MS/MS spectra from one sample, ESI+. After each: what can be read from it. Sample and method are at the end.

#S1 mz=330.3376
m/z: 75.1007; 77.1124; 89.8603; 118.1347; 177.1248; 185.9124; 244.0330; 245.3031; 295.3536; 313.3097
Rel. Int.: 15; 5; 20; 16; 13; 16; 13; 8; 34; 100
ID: Likely formula C20H40O2 ([M+NH4]+, ion C20H44NO2+). Much of the strong signal is not assigned to this ion. tR 23.2 min.

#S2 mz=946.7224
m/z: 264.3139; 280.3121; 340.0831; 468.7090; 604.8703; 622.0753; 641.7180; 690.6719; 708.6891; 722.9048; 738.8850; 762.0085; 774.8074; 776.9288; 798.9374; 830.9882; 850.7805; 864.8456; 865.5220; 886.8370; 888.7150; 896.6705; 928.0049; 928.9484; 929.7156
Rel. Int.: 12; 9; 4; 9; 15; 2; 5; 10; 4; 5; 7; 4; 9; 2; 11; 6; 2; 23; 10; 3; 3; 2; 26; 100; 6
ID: Tentative composition C52H100NO13+. A better scan would help confirm this. tR 23.3 min.

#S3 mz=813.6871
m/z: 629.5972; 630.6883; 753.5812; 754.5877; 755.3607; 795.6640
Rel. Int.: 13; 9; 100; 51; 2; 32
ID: Tentative composition C47H94N2O6P+. A better scan would help confirm this. Much of the strong signal is not assigned to this ion. tR 23.3 min.

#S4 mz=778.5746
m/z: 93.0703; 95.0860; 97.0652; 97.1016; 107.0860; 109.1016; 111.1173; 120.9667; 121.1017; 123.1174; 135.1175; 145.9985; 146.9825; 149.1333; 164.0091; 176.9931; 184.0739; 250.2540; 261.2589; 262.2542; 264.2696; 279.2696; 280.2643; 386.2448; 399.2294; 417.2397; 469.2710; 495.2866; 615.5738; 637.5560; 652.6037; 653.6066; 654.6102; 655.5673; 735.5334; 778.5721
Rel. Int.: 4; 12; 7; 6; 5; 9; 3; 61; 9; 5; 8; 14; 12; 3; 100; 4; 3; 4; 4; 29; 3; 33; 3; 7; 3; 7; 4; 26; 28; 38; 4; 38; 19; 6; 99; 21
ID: Likely formula C43H82NO7P ([M+Na]+, ion C43H82NNaO7P+). Likely class: Glycerophospholipids. Confidence 0.78. tR 23.3 min.
Peak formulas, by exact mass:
- 95.0860 C7H11+
- 97.0652 C6H9O+
- 97.1016 C7H13+
- 107.0860 C8H11+
- 109.1016 C8H13+
- 121.1017 C9H13+
- 123.1174 C9H15+
- 135.1175 C10H15+
- 145.9985 C2H6NNaO3P+
- 146.9825 C2H5NaO4P+
- 164.0091 C2H8NNaO4P+
- 250.2540 C17H32N+
- 261.2589 C19H33+
- 262.2542 C18H32N+
- 279.2696 C19H35O+
- 386.2448 C18H38NNaO4P+
- 417.2397 C19H39NaO6P+
- 495.2866 C25H45NaO6P+
- 615.5738 C41H75O3+
- 655.5673 C41H76NaO4+
- 735.5334 C41H77NaO7P+
- 778.5721 C43H82NNaO7P+ (precursor)

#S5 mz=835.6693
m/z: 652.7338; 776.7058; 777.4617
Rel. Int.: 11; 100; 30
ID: Tentative composition C47H93N2NaO6P+. A better scan would help confirm this. Much of the strong signal is not assigned to this ion. tR 23.3 min.

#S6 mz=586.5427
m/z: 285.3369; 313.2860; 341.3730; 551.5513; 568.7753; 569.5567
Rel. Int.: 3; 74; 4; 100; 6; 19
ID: The ion is C35H72NO5+. A better scan would help confirm this. Much of the strong signal is not assigned to this ion. tR 23.4 min.

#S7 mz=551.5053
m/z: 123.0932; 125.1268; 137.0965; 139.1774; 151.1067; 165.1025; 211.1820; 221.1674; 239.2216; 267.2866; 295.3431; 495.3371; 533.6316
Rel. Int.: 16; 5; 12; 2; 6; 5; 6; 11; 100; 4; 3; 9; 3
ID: The ion is C35H67O4+. A better scan would help confirm this. tR 23.4 min.

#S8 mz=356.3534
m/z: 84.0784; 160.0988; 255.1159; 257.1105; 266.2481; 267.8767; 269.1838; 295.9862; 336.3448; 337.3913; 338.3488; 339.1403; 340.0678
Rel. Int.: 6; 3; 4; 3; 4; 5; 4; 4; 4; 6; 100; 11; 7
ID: Tentative composition C22H46NO2+. Much of the strong signal is not assigned to this ion. tR 23.4 min.

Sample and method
Sample origin: Homo sapiens
MS platform: LTQ Orbitrap Velos
Study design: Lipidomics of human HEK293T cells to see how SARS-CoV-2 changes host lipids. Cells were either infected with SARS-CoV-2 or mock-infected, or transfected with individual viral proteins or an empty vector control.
Sample metadata: treatment: viral protein orf6 plasmid; time: 48 h; strain: HEK293T; material: cells
Data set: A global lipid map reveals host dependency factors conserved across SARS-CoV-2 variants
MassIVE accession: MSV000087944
